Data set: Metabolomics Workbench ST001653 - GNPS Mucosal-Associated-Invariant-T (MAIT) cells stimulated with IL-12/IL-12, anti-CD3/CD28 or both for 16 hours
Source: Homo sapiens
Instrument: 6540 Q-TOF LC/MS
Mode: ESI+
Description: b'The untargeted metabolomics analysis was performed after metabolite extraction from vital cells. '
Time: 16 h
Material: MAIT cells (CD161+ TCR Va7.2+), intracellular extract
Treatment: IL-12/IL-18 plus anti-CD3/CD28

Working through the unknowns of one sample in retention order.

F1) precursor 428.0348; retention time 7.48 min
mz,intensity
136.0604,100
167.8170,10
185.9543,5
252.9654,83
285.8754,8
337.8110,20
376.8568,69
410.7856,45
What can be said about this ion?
Best ion formula, uncertain: C10H16N5O10P2+.
Fragment ions: 136.0604 C4H10NO4+
Structure candidates for C10H15N5O10P2 [M+H]+, most likely first: 0.16 Adenosine 3',5'-diphosphate, Nc1ncnc2c1ncn2C1OC(COP(=O)(O)O)C(OP(=O)(O)O)C1O | 0.04 adenosine-2'-5'-diphosphate, Nc1ncnc2c1ncn2C1OC(COP(=O)(O)O)C(O)C1OP(=O)(O)O | 0.04 Adenosine 5'-diphosphate, Nc1ncnc2c1ncn2C1OC(COP(=O)(O)OP(=O)(O)O)C(O)C1O | 0.76 something else

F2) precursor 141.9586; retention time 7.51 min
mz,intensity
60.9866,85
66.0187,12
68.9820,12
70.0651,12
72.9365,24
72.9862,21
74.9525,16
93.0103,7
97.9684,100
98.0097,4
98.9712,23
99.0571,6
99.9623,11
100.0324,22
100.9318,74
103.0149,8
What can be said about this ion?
Likely inorganic or metal-containing ion.

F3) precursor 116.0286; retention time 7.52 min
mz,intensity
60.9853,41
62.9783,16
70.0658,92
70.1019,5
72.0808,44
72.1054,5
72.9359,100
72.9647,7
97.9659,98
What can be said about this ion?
No annotation.

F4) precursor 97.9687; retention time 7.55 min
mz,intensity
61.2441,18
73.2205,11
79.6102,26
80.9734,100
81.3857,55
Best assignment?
Likely inorganic or metal-containing ion. This scan alone may not settle the call.

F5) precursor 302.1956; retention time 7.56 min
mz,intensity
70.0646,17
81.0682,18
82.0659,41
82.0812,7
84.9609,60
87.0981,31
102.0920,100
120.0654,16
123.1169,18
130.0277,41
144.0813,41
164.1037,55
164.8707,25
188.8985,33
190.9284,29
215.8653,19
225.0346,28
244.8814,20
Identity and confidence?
Ion C15H28NO5+, likely [M+H]+ of C15H27NO5; structure open.
Fragment ions: 144.0813 C10H10N+ (loss of C5H18O5) | 123.1169 C9H15+ (loss of C6H13NO5) | 120.0654 C4H10NO3+ (loss of C11H18O2) | 102.0920 C5H12NO+ | 82.0659 C5H8N+ | 70.0646 C4H8N+
Structure candidates for C15H27NO5 [M+H]+, most likely first: 0.20 CCON1C(C)(C)CC(OC(=O)CCC(=O)O)CC1(C)C | 0.04 CC1(C)CC(OC(=O)CCC(=O)O)CC(C)(C)N1CCO | 0.76 something else

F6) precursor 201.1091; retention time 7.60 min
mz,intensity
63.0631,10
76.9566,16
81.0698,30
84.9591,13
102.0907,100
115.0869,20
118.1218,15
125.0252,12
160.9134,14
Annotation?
Not annotated.

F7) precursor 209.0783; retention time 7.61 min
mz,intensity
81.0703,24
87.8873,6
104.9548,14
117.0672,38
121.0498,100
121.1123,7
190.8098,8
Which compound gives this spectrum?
Best ion formula, uncertain: C9H14NaO4+.
Fragment ions: 121.0498 C4H9O4+ (loss of C5H5Na) | 81.0703 C6H9+ (loss of C3H5NaO4)

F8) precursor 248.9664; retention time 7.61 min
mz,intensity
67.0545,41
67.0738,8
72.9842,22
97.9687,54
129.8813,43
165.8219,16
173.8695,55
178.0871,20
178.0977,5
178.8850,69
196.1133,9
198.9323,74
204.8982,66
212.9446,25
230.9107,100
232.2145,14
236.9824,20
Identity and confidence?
Likely inorganic or metal-containing ion.
